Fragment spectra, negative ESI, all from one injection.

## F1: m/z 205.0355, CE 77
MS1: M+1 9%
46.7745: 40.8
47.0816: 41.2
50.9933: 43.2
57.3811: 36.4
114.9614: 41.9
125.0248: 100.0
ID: Likely formula C7H10O7 ([M-H]-, ion C7H9O7-). Some main peaks are unassigned, so the spectrum may be mixed. Retention time: 965 s.

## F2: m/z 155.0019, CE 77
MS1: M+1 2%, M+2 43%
61.4842: 27.9
76.9702: 100.0 <CHO2S- (C2H6O3 lost)>
77.2927: 29.5
118.0575: 28.3
ID: Best ion formula, uncertain: C3H7O5S-. A better scan would help confirm this. Retention time: 965 s.
Structure candidates for C3H8O5S [M-H]-, most likely first: methyl 2,2-dihydroxyethanesulfonate, COS(=O)(=O)CC(O)O, p=0.11; not listed, p=0.89

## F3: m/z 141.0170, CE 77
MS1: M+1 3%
59.0139: 100.0 <C2H3O2- (C2H3NaO2 lost)>
ID: Best ion formula, uncertain: C4H6NaO4-. This ion alone may not settle the call. Retention time: 966 s.

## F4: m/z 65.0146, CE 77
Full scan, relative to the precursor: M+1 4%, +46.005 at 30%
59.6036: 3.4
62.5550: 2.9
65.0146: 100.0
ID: The ion is C3HN2-. A better scan would help confirm this. Retention time: 966 s.

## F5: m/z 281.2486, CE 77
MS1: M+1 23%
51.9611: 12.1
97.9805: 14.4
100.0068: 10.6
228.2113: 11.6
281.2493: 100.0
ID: The ion is C18H33O2-. Retention time: 966 s.

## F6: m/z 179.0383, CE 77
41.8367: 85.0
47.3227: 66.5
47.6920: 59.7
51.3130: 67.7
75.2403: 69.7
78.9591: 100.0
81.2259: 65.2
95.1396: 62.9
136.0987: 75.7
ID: Best ion formula, uncertain: C6H11O4S-. A better scan would help confirm this. Some main peaks are unassigned, so the spectrum may be mixed. Retention time: 966 s.

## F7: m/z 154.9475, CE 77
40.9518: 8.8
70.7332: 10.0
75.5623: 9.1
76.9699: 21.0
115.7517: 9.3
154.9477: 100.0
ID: Best ion formula, uncertain: C2H3O4S2-. A better scan would help confirm this. The spectrum may be mixed. Retention time: 966 s.

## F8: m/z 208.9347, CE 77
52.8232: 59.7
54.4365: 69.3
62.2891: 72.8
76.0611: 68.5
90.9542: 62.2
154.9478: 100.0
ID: Best ion formula, uncertain: C5H3Cl2N2OS-. A better scan would help confirm this. Some main peaks are unassigned, so the spectrum may be mixed. Retention time: 967 s.

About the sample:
Sample origin: Escherichia coli
Acquired on: Thermo Orbitrap Exploris 240
Sample metadata: strain: clinical isolate; time: 0 h; material: bacterial cell pellet; dose: 4x MIC
Dataset: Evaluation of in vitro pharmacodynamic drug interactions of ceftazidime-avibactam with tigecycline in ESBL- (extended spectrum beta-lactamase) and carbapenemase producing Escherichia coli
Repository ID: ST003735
